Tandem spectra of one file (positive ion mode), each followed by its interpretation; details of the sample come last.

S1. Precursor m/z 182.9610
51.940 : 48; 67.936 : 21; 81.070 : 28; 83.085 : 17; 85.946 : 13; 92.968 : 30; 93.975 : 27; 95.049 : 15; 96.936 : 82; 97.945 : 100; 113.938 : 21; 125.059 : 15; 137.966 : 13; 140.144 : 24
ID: Reads as inorganic or metal-containing ion.

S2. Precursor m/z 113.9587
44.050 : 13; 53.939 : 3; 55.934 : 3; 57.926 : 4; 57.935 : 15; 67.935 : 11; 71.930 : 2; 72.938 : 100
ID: Reads as inorganic or metal-containing ion.

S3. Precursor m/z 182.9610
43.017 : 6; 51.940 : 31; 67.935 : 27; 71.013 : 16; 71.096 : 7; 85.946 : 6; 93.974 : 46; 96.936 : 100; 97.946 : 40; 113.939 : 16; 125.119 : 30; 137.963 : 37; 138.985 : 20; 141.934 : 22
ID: Reads as inorganic or metal-containing ion.

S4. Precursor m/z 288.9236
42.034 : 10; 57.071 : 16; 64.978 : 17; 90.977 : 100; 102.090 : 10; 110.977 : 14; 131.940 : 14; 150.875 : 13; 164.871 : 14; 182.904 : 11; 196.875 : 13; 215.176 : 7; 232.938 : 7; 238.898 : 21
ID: Reads as inorganic or metal-containing ion.

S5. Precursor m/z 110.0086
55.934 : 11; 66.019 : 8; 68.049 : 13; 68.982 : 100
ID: Reads as inorganic or metal-containing ion.

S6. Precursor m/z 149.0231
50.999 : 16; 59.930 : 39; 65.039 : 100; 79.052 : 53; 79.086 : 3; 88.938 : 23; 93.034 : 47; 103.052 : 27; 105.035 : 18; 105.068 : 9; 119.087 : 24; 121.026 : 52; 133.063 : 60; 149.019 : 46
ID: Ion formula C8H5O3+; adduct and structure open.

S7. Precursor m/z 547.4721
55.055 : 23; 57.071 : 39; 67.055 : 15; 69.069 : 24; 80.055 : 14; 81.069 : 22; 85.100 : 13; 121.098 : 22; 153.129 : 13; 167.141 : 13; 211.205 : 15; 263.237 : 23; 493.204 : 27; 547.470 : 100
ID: Low-mass fragments fit 85.100 C6H13+, 69.069 C5H9+.

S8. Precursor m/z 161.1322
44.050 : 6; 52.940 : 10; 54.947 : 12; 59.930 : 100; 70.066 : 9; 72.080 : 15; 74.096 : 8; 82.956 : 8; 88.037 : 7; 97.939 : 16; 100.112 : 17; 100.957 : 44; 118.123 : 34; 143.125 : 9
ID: Unknown.

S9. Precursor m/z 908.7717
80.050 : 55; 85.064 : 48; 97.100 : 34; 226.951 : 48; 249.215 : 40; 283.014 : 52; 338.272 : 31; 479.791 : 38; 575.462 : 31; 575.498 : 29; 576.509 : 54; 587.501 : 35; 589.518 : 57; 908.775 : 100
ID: Low-mass fragments fit 80.050 C5H6N+.

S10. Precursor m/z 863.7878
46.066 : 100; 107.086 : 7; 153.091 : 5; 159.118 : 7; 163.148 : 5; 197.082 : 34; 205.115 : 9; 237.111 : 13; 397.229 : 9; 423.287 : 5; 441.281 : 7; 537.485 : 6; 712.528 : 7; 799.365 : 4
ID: Low-mass fragments fit 163.148 C12H19+, 107.086 C8H11+, 46.066 C2H8N+.

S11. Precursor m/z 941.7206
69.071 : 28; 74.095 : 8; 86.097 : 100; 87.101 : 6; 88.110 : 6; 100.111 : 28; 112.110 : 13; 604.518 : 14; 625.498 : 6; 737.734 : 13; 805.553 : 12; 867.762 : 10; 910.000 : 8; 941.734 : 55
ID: Low-mass fragments fit 86.097 C5H12N+, 74.095 C4H12N+.

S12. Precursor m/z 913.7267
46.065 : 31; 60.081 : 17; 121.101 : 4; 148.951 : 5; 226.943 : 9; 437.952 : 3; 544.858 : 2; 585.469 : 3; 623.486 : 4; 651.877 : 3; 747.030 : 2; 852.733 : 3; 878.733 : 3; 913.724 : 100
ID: Low-mass fragments fit 121.101 C9H13+, 60.081 C3H10N+, 46.065 C2H8N+.

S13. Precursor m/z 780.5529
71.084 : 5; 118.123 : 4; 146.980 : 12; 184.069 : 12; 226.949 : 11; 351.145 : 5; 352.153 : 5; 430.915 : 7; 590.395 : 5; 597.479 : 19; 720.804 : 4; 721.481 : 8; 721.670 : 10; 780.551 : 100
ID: [M+H]+ of PC 36:5, C44H78NO8P.

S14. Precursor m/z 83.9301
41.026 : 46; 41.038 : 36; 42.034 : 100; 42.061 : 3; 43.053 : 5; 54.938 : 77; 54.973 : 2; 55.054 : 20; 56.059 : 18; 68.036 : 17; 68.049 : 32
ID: Unassigned.

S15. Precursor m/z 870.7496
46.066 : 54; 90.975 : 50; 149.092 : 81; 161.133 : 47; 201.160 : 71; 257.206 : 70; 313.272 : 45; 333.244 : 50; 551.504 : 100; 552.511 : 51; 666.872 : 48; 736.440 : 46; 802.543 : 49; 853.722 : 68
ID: Best ion formula, uncertain: C55H100NO6+.

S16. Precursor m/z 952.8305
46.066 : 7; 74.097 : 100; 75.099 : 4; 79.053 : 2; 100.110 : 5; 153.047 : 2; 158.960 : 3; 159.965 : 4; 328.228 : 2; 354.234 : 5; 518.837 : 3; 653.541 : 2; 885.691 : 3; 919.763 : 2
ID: Low-mass fragments fit 74.097 C4H12N+, 46.066 C2H8N+.

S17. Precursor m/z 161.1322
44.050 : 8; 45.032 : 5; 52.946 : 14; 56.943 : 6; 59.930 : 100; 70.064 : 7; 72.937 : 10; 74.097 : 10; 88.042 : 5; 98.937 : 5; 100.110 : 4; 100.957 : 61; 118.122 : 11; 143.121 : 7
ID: Unknown.

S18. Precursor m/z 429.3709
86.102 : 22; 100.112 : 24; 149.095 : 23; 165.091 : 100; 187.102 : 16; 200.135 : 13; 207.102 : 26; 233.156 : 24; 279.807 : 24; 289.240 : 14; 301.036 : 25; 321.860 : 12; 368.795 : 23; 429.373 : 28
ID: Best ion formula, uncertain: C29H49O2+. Some main peaks are unassigned, so the spectrum may be mixed.

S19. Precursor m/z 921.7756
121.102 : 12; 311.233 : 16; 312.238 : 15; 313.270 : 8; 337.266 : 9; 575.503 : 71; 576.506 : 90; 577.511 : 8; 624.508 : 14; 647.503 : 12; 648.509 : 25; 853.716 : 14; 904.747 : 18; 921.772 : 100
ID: Neutral losses: NH3 to 904.747, C5H8 to 853.716. Low-mass fragments fit 121.102 C9H13+.

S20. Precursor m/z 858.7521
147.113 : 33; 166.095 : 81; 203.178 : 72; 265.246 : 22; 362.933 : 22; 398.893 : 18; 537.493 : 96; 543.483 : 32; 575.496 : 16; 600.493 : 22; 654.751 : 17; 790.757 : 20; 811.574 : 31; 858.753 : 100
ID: Ion formula C54H100NO6+; adduct and structure open.

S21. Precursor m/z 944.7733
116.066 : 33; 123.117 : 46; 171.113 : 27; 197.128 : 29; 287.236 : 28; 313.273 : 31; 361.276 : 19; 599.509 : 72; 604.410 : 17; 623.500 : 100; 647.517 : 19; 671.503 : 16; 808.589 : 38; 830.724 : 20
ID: Low-mass fragments fit 123.117 C9H15+.

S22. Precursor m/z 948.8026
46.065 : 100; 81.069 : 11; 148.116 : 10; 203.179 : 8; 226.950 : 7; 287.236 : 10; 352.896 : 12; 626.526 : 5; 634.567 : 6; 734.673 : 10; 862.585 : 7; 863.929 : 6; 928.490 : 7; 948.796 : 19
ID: Low-mass fragments fit 81.069 C6H9+, 46.065 C2H8N+.

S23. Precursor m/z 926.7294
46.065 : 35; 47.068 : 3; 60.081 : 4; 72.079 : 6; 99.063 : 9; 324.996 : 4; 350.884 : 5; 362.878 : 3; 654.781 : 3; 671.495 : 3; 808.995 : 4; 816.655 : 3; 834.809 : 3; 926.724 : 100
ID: Low-mass fragments fit 60.081 C3H10N+, 46.065 C2H8N+.

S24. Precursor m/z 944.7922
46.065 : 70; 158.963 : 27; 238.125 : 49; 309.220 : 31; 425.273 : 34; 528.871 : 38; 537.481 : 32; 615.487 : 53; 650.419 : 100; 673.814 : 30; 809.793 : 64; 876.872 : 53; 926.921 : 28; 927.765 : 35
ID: Neutral losses: NH3 to 927.765. Low-mass fragments fit 46.065 C2H8N+.

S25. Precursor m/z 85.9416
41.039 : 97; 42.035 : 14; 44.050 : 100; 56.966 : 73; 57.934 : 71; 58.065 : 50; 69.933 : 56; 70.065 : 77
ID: Unknown.

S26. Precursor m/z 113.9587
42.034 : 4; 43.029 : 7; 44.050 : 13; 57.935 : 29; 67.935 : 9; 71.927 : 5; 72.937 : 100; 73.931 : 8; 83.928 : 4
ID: Reads as inorganic or metal-containing ion.

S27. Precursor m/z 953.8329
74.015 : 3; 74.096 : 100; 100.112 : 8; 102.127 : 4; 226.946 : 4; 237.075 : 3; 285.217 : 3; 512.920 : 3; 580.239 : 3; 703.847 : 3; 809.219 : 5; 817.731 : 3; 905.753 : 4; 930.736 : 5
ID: Low-mass fragments fit 100.112 C6H14N+, 74.096 C4H12N+.

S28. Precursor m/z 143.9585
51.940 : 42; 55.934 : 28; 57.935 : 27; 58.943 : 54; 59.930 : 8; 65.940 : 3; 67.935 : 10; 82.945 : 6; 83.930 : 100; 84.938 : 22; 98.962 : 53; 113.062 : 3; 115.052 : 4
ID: Reads as inorganic or metal-containing ion.

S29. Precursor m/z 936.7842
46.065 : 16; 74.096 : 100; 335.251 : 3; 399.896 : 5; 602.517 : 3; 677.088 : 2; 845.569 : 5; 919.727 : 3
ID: Low-mass fragments fit 74.096 C4H12N+, 46.065 C2H8N+.

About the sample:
Organism or sample type: Homo sapiens
Acquired on: 6545 Q-TOF LC/MS
Title: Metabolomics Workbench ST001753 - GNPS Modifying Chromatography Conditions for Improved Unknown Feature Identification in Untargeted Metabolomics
